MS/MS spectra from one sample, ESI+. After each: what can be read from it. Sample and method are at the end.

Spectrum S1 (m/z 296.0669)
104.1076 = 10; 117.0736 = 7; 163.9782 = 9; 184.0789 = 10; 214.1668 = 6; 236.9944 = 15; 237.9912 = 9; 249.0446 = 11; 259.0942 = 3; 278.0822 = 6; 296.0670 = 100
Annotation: Tentative composition C8H20KNO6P+. This scan alone may not settle the call. RT = 0.3 min

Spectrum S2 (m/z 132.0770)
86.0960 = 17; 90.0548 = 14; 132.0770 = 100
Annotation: Ion formula C4H10N3O2+; adduct and structure open. RT = 0.3 min

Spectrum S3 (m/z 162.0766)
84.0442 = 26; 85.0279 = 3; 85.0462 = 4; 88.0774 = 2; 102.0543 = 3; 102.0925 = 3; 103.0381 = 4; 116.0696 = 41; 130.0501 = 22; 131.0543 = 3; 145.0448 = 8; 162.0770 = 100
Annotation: [M+H]+ of C6H11NO4, probably Glutamic acid gamma methyl ester, COC(=O)CCC(N)C(=O)O. Class: Carboxylic acids and derivatives. RT = 0.3 min.
Peak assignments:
  162.0770 = C6H12NO4+ (precursor)
  130.0501 = C5H8NO3+ (loss of CH4O)
  116.0696 = C5H10NO2+ (loss of CH2O2)
  103.0381 = C4H7O3+ (loss of C2H5NO)
  102.0543 = C4H8NO2+ (loss of C2H4O2)
  85.0279 = C4H5O2+ (loss of C2H7NO2)
  84.0442 = C4H6NO+ (loss of C2H6O3)
Chance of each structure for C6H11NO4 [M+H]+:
  Glutamic acid gamma methyl ester, COC(=O)CCC(N)C(=O)O, p=0.83
  not listed, p=0.17

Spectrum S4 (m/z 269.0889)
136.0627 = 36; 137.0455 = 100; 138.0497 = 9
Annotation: [M+H]+ of C10H12N4O5, probably Inosine, O=c1nc[nH]c2c1ncn2C1OC(CO)C(O)C1O. Class: Purine nucleosides. RT = 0.4 min.
Peak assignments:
  137.0455 = C5H5N4O+ (loss of C5H8O4)
  136.0627 = C7H8N2O+•
Chance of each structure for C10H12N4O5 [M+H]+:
  Inosine, O=c1nc[nH]c2c1ncn2C1OC(CO)C(O)C1O, p=0.89
  not listed, p=0.11

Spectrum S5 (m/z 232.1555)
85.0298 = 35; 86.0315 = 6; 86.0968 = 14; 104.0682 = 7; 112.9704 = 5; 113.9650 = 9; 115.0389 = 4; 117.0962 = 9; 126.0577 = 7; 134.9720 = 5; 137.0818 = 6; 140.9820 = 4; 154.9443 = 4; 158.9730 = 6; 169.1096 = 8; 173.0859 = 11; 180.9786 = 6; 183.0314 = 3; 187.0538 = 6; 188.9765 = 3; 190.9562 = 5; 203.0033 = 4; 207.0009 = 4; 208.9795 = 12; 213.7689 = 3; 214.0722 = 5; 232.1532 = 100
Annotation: Tentative composition C11H22NO4+. RT = 0.4 min

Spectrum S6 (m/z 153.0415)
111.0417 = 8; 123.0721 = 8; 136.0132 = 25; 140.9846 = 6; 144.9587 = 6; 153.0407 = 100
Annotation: [M+H]+ of C5H4N4O2; best candidate, uncertain: Oxypurinol, O=c1nc2[nH][nH]cc-2c(=O)[nH]1. RT = 0.6 min.
Peak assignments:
  153.0407 = C5H5N4O2+ (precursor)
  111.0417 = C4H5N3O+•
Chance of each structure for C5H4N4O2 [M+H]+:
  Oxypurinol, O=c1nc2[nH][nH]cc-2c(=O)[nH]1, p=0.63
  5-hydroxy-1H-triazolo[1,5-a]pyrimidin-7-one, O=c1cc(O)nc2cn[nH]n12, p=0.03
  not listed, p=0.34

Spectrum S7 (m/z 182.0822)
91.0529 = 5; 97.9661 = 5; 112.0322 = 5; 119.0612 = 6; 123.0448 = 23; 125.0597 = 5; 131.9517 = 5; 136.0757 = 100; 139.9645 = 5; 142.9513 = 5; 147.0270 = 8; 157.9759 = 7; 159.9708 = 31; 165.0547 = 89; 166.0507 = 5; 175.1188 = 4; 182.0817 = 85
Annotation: Neutral losses: NH3 to 165.0547, CH2O2 to 136.0757. Fragments with one fitting formula: 123.0448 C7H7O2+. RT = 0.6 min

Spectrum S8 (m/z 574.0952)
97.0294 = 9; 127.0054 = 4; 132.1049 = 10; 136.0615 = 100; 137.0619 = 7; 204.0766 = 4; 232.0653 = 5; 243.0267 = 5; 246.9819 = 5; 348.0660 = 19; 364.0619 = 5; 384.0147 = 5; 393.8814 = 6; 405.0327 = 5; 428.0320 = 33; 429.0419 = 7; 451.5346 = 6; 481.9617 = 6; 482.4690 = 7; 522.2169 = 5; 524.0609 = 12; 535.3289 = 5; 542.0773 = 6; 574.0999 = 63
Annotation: Likely formula C16H25N5O14P2 ([M+H]+, ion C16H26N5O14P2+). Class: Purine nucleotides. RT = 0.6 min.
Peak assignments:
  574.0999 = C16H26N5O14P2+ (precursor)
  524.0609 = C15H20N5O12P2+ (loss of CH6O2)
  97.0294 = C5H5O2+
Chance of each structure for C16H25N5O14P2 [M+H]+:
  Nc1ncnc2c1ncn2C1OC(COP(=O)(O)OP(=O)(O)C2OC(CO)C(O)C(O)C2O)C(O)C1O, p=0.16
  CC1OC(OP(=O)(O)OP(=O)(O)OCC2OC(n3cnc4c(N)ncnc43)C(O)C2O)C(O)C(O)C1O, p=0.15
  COP(=O)(OCC1OC(n2cnc3c(N)ncnc32)C(O)C1O)OP(=O)(O)OCC1OC(O)C(O)C1O, p=0.06
  CC(OP(=O)(OCC1OC(n2cnc3c(N)ncnc32)C(O)C1O)OP(=O)(O)O)C(O)C(O)C(O)C=O, p=0.05
  Nc1ncnc2c1ncn2C1OC(COP(=O)(O)OP(=O)(O)OC2OC(CO)C(O)CC2O)C(O)C1O (in silico), p=0.03
  not listed, p=0.55

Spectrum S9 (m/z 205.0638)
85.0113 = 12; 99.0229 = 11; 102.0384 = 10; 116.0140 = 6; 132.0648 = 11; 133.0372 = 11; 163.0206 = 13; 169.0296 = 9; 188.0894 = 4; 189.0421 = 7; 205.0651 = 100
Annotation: Ion formula C7H13N2O3S+; adduct and structure open. This scan alone may not settle the call. RT = 0.6 min

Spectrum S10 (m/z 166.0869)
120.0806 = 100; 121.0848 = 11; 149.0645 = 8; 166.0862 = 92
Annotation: Likely formula C9H11NO2 ([M+H]+, ion C9H12NO2+). This scan alone may not settle the call. RT = 0.6 min.
Peak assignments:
  166.0862 = C9H12NO2+ (precursor)
  120.0806 = C8H10N+ (loss of CH2O2)
Chance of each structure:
  Phenylalanine, NC(Cc1ccccc1)C(=O)O as [M+H]+, p=0.08
  Cinnamic acid, O=C(O)C=Cc1ccccc1 as [M+NH4]+, p=0.06
  not listed, p=0.86

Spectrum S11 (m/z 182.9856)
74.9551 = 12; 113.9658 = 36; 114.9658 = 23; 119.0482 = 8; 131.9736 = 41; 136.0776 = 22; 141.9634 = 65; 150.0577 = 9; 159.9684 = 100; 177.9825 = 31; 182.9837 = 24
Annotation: Reads as inorganic or metal-containing ion. RT = 0.7 min

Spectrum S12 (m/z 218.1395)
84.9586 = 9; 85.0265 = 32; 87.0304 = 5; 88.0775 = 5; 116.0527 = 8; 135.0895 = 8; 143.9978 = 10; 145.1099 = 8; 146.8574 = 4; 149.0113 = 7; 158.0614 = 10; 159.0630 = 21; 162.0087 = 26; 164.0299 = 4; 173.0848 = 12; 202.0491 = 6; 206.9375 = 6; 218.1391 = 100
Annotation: Tentative composition C10H20NO4+. RT = 0.9 min

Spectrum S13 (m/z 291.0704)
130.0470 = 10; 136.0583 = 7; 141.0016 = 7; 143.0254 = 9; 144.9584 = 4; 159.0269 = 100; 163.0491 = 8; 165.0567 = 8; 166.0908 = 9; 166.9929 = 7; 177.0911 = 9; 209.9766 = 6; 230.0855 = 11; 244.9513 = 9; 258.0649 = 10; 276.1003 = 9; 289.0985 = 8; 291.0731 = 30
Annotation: [M+Na]+ of C10H12N4O5, probably Inosine, O=c1nc[nH]c2c1ncn2C1OC(CO)C(O)C1O. Class: Purine nucleosides. This ion alone may not settle the call. RT = 1.1 min.
Peak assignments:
  291.0731 = C10H12N4NaO5+ (precursor)
  163.0491 = C6H8N2NaO2+ (loss of C4H4N2O3)

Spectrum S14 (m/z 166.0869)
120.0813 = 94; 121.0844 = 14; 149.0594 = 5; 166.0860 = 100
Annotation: Tentative composition C9H12NO2+. This scan alone may not settle the call. RT = 1.2 min.
Peak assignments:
  166.0860 = C9H12NO2+ (precursor)
  149.0594 = C9H9O2+ (loss of NH3)
  120.0813 = C8H10N+ (loss of CH2O2)
Chance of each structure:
  Cinnamic acid, O=C(O)C=Cc1ccccc1 as [M+NH4]+, p=0.21
  Phenylalanine, NC(Cc1ccccc1)C(=O)O as [M+H]+, p=0.05
  not listed, p=0.74

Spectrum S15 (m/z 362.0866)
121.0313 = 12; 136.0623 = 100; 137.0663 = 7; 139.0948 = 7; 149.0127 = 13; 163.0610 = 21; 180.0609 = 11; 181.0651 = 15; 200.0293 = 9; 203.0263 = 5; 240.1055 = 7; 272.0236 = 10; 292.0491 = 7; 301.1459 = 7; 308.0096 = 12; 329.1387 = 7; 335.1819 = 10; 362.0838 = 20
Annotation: Tentative composition C11H17N5O7P+. This scan alone may not settle the call. RT = 1.2 min.
Peak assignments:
  362.0838 = C11H17N5O7P+ (precursor)
  136.0623 = C5H6N5+
Chance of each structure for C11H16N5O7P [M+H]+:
  COP(=O)(O)OCC1OC(n2cnc3c(N)ncnc32)C(O)C1O, p=0.08
  COCC1OC(n2cnc3c(N)ncnc32)C(O)C1OP(=O)(O)O, p=0.06
  Nc1ncnc2c1ncn2C1OC(COP(=O)(O)CO)C(O)C1O, p=0.03
  2'-O-methyladenosine 5'-monophosphate, COC1C(O)C(COP(=O)(O)O)OC1n1cnc2c(N)ncnc21, p=0.03
  COC1C(OP(=O)(O)O)C(CO)OC1n1cnc2c(N)ncnc21, p=0.03
  not listed, p=0.77

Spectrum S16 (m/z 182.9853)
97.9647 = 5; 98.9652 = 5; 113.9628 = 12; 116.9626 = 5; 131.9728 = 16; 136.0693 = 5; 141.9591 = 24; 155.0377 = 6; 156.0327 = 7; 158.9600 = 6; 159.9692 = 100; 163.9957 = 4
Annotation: Reads as inorganic or metal-containing ion. RT = 1.8 min

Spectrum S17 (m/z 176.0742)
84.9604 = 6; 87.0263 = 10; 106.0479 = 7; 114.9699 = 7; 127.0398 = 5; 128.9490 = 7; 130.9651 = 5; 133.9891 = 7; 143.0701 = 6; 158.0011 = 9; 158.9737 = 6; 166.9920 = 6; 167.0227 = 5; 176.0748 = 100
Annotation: Tentative composition C7H14NO2S+. This spectrum alone may not be enough to confirm it. RT = 1.9 min

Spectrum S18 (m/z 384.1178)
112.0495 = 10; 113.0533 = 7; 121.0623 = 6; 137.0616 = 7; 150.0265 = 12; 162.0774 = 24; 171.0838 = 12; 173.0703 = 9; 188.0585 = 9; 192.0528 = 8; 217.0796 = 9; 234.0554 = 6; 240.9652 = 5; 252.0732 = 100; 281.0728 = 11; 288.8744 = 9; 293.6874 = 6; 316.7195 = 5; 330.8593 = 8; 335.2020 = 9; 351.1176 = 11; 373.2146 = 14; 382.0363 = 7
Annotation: [M+H]+ of C14H17N5O8; a weak lead is S-N6-succinyladenosine, O=C(O)CC(Nc1ncnc2c1ncn2C1OC(CO)C(O)C1O)C(=O)O or something close to it. RT = 2.0 min.
Peak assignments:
  281.0728 = C7H13N4O8+ (loss of C7H5N)
  252.0732 = C9H10N5O4+ (loss of C5H8O4)
  192.0528 = C7H6N5O2+ (loss of C7H12O6)
  173.0703 = C10H9N2O+
Chance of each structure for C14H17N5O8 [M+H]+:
  S-N6-succinyladenosine, O=C(O)CC(Nc1ncnc2c1ncn2C1OC(CO)C(O)C1O)C(=O)O, p=0.44
  not listed, p=0.56

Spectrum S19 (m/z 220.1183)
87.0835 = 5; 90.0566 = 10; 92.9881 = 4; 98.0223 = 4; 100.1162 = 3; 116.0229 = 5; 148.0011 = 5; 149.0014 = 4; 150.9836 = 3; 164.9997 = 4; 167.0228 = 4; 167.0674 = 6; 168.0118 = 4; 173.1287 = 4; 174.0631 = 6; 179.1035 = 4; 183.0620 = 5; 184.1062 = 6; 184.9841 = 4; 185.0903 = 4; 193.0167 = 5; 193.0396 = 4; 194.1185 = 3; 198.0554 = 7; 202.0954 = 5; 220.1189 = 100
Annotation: Tentative composition C9H18NO5+. RT = 2.1 min

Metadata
Organism: Mus musculus
MS platform: Bruker impact HD (Q-TOF)
Preparation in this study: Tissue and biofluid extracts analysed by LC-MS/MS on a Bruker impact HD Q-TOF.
Material: fetal liver
Time: embryonic day 17.5
Treatment: saline (vehicle control)
Project: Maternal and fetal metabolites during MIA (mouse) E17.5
Tags: Microbiome, pregnancy, fetomaternal
MassIVE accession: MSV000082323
